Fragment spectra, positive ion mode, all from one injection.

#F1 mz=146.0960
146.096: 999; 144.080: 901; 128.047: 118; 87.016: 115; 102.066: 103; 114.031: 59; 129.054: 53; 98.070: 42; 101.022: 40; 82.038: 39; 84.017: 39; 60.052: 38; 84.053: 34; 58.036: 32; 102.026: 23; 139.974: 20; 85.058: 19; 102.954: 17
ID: By mass alone: 144.080 C10H10N+. No confident formula. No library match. It comes off at 15 s.

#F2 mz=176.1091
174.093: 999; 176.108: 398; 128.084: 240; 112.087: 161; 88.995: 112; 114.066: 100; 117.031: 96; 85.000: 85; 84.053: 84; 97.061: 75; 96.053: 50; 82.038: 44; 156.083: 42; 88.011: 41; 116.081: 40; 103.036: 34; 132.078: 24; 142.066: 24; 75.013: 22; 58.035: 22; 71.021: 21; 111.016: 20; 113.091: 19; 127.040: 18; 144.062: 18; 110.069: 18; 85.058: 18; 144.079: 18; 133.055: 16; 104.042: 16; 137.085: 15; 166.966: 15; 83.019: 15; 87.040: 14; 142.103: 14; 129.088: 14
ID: No confident formula. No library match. It comes off at 15 s.

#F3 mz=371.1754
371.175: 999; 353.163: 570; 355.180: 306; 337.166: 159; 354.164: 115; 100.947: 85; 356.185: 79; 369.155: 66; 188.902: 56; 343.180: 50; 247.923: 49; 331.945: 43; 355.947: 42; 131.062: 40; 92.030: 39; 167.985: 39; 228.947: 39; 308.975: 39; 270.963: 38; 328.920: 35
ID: Neutral losses: H2O to 353.163. Ranked ion formulas (unconfirmed): C15H33O6P2+ (32% of fragment height). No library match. It comes off at 45 s.

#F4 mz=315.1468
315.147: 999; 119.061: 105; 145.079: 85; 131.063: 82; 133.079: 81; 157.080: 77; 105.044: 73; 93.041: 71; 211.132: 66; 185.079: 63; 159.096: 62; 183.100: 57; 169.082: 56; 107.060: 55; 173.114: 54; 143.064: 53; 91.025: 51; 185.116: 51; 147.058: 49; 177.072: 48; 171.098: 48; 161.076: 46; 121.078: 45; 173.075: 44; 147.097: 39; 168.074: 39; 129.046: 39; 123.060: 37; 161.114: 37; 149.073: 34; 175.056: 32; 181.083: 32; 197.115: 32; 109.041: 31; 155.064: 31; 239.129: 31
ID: By mass alone: 119.061 C7H7N2+, 107.060 C6H7N2+, 105.044 C6H5N2+. No confident formula. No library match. It comes off at 61 s.

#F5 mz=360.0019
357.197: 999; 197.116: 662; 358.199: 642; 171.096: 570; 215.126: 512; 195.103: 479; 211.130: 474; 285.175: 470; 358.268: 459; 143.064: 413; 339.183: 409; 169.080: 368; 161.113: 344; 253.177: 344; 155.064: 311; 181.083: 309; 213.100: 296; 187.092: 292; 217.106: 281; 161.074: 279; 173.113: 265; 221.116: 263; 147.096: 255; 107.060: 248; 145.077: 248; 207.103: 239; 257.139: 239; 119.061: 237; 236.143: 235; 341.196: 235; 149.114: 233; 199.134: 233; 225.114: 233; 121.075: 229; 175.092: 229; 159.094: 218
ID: By mass alone: 107.060 C6H7N2+. No confident formula. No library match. It comes off at 208 s.

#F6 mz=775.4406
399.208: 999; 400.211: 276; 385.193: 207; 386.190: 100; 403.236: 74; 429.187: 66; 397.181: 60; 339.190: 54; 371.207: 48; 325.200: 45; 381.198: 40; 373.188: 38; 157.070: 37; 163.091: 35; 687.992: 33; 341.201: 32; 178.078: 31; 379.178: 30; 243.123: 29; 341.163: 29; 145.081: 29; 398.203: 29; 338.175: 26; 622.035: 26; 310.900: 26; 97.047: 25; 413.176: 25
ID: Tentative composition C44H64NaO10+. Estimated probability 0.57. It comes off at 239 s.
Peak assignments: m/z 371.207 C19H31O7+; m/z 397.181 C27H25O3+; m/z 429.187 C22H30NaO7+

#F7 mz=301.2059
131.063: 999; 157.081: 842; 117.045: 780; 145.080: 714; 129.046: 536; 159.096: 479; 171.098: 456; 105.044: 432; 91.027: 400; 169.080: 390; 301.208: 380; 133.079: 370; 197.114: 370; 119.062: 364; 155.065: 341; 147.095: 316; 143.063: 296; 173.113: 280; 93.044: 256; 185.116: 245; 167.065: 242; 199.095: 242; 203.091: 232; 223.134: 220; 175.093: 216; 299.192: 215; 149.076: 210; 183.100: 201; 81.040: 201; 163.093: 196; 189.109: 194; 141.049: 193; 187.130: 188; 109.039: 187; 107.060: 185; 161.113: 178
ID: No confident formula. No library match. It comes off at 253 s.

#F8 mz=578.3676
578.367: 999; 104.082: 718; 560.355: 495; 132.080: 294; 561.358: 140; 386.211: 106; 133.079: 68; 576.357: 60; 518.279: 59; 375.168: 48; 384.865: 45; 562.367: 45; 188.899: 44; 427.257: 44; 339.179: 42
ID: Neutral losses: H2O to 560.355. By mass alone: 132.080 C9H10N+, 104.082 C3H10N3O+. Ranked ion formulas (unconfirmed): C28H48N7O6+ (63% of fragment height). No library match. It comes off at 254 s.

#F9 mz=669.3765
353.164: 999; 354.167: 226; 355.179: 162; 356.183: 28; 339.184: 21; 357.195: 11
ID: Ranked ion formulas (unconfirmed): C37H53N2O9+ (100% of fragment height). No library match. It comes off at 265 s.

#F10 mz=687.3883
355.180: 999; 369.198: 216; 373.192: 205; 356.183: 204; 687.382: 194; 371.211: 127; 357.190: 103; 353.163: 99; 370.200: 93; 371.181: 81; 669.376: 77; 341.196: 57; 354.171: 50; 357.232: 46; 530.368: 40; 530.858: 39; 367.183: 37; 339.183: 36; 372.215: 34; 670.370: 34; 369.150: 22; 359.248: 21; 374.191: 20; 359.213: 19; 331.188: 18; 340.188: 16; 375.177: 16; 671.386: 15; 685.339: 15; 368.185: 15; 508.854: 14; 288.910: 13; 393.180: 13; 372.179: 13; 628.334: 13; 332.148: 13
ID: Ranked ion formulas (unconfirmed): C34H59N2O10S+ (94% of fragment height). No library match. It comes off at 287 s.

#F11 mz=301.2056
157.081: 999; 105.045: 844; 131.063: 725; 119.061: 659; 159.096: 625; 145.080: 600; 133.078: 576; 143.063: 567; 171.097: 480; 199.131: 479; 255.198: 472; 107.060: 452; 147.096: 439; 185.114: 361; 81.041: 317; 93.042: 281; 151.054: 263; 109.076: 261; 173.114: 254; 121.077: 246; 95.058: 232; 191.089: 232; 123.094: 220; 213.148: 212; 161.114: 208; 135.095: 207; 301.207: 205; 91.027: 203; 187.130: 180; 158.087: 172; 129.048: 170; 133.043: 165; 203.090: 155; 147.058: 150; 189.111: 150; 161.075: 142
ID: By mass alone: 109.076 C6H9N2+. No confident formula. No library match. It comes off at 292 s.

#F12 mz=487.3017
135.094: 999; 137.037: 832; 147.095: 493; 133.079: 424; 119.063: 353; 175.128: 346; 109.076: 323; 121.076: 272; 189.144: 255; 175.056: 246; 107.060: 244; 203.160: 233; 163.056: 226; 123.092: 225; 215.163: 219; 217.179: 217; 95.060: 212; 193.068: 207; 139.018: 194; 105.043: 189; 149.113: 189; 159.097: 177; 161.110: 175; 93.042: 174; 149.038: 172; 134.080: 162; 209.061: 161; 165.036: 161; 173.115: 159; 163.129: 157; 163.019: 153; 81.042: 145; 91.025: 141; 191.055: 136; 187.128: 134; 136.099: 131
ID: By mass alone: 123.092 C7H11N2+, 121.076 C7H9N2+, 109.076 C6H9N2+, 107.060 C6H7N2+, 95.060 C5H7N2+. No confident formula. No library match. It comes off at 301 s.

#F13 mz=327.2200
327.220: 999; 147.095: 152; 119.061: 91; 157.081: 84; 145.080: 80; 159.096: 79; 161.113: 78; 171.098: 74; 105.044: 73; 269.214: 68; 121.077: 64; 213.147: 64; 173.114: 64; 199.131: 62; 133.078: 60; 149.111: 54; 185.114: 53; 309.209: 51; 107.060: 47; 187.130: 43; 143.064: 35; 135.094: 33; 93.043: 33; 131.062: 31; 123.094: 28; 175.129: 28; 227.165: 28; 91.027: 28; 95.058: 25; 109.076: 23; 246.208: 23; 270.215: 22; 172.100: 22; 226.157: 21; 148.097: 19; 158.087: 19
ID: Neutral losses: H2O to 309.209. By mass alone: 109.076 C6H9N2+. No confident formula. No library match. It comes off at 302 s.

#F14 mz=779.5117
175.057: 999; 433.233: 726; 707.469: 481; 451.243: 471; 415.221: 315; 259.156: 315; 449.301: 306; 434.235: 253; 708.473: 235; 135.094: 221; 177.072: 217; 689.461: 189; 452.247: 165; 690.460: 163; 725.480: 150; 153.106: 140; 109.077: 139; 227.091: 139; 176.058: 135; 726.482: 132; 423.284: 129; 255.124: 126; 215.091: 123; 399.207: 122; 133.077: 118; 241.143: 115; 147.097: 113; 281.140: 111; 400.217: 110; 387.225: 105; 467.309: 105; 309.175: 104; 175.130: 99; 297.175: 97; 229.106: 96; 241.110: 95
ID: Neutral losses: 3 H2O to 725.480. No confident formula. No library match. It comes off at 327 s.

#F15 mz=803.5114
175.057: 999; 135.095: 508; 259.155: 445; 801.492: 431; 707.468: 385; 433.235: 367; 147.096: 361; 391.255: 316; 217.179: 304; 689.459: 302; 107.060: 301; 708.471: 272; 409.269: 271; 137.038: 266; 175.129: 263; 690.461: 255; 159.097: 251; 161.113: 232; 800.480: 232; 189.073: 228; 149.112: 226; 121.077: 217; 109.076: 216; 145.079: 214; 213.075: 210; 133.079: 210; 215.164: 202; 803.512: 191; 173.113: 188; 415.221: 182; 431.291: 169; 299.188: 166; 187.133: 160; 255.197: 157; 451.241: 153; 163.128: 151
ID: By mass alone: 109.076 C6H9N2+, 107.060 C6H7N2+. No confident formula. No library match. It comes off at 353 s.

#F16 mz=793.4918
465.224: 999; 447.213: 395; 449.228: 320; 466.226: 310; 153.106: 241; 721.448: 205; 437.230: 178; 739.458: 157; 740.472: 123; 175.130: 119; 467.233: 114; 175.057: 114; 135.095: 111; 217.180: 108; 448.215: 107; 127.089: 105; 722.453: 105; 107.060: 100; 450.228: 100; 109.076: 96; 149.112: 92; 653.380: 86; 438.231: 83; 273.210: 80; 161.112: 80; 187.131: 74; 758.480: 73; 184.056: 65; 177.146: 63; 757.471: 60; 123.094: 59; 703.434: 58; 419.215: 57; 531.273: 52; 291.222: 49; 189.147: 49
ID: Neutral losses: 3 H2O to 739.458. By mass alone: 109.076 C6H9N2+. No confident formula. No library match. It comes off at 369 s.

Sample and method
Source: Sarcophyton glaucum
Instrument: maXis
Study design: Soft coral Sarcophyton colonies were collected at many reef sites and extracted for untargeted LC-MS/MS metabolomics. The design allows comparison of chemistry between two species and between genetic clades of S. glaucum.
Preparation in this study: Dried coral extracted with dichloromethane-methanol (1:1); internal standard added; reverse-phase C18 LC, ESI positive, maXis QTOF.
Material: soft coral tissue, dried
Extract: dichloromethane-methanol (1:1)
Latitude and longitude as deposited: 7.18 N, 134.36 E
Genotype: clade F
Method: C18 reverse phase, ESI positive, maXis
Study: Sarcophyton coral samples from Palau
Accession: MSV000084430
